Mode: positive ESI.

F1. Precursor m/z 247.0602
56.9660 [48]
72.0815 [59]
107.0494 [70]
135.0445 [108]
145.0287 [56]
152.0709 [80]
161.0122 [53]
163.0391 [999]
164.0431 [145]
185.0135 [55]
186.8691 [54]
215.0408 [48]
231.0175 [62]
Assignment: Small ions: 107.0494 C7H7O+, 72.0815 C4H10N+. Eluted at 0.9 min.

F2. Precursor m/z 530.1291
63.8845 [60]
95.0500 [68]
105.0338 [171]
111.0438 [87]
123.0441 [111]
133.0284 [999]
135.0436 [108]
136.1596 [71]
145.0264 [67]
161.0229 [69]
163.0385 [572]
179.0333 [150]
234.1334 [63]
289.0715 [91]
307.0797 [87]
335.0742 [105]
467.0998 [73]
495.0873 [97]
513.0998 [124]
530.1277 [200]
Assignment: Ranked ion formulas (unconfirmed): C17H30N3O12P2+ 0.73. Assuming C17H30N3O12P2+: main product ions: 467.0998 C16H25N2O10P2+, 234.1334 C10H20NO5+, 163.0385 C9H7O3+, 161.0229 C9H5O3+, 145.0264 C2H10O5P+, 135.0436 C8H7O2+, 133.0284 C8H5O2+, 123.0441 C7H7O2+, 111.0438 C6H7O2+, 105.0338 C7H5O+, 95.0500 C6H7O+. Eluted at 1.6 min.

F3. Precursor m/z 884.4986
71.0498 [43] C4H7O+
85.0290 [112] C4H5O2+
98.0969 [116] C6H12N+
116.0991 [32]
129.0550 [54] C6H9O3+
129.9608 [41]
337.8262 [44]
850.0522 [42]
884.4979 [999] precursor
Assignment: Best ion formula, uncertain: C45H74NO16+. Likely class: Steroids and steroid derivatives. Eluted at 1.9 min.
Chance of each structure for C45H73NO16 [M+H]+: CC1CCC2(OC3CC4C5CC=C6CCCCC6(C)C5CCC4(C)C3C2C)N(OC2OC(CO)C(O)C(OC3OC(CO)C(O)C(O)C3OC3OC(C)C(O)C(O)C3O)C2O)C1 0.09 | CC1CCC2(NC1)OC1CC3C4CC=C5CC(OC6OC(CO)C(OC7OC(CO)C(O)C(O)C7OC7OC(C)C(O)C(O)C7O)C(O)C6O)CCC5(C)C4CCC3(C)C1C2C 0.05 | something else 0.86

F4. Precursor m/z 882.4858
85.0291 [104] C4H5O2+
98.0971 [112] C6H12N+
133.1015 [40] C10H13+
145.0495 [51] C6H9O4+
253.8771 [27]
325.1135 [35] C12H21O10+
394.3115 [32] C27H40NO+
412.3245 [51]
882.4840 [999] precursor
Assignment: Best ion formula, uncertain: C45H72NO16+. Likely class: Steroids and steroid derivatives. Eluted at 1.9 min.
Chance of each structure for C45H71NO16 [M+H]+: CC1CCC2C(C)C3C(CC4C5C(=O)C=C6CC(OC7OC(CO)C(O)C(OC8OC(CO)C(O)C(O)C8O)C7OC7OC(C)C(O)C(O)C7O)CCC6(C)C5CCC43C)N2C1 0.22 | something else 0.78

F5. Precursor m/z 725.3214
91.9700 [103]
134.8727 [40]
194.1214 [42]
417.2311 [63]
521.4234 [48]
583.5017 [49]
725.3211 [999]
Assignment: Ion formula C30H54NaO18+; adduct and structure open. Another ion of the same compound would help confirm this. Eluted at 2.0 min.

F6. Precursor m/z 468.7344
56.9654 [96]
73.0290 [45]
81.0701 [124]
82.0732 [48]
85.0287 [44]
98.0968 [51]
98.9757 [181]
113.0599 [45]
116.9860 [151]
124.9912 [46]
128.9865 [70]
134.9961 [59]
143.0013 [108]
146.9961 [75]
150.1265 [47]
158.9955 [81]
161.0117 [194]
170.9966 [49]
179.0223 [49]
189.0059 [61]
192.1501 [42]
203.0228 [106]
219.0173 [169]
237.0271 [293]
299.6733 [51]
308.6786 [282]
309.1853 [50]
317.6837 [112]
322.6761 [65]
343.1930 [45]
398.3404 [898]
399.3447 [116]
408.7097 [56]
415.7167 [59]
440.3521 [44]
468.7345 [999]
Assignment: Small ions: 98.0968 C6H12N+, 81.0701 C6H9+, 73.0290 C3H5O2+. Eluted at 2.3 min.

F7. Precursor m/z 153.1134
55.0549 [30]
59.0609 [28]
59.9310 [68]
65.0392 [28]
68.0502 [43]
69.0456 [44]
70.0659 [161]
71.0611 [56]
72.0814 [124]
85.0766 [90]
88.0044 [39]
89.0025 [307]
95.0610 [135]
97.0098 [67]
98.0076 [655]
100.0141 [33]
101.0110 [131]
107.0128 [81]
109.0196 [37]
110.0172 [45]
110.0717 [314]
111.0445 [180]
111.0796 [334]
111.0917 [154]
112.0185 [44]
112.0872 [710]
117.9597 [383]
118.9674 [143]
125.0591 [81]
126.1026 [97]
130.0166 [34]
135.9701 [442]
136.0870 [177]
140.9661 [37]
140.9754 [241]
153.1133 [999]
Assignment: Ion formula C7H13N4+; adduct and structure open. Eluted at 5.4 min.

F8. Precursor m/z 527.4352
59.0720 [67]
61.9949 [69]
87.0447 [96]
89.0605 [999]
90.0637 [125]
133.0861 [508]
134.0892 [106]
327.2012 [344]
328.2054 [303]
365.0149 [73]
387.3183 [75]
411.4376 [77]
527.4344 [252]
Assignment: Ion C27H60NO8+, likely [M+NH4]+ of C27H56O8; structure open. Likely class: Organooxygen compounds. The selected precursor is its M+1 isotope peak. Eluted at 6.3 min.

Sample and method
Organism or sample type: Solanum tuberosum
MS platform: Orbitrap
Sample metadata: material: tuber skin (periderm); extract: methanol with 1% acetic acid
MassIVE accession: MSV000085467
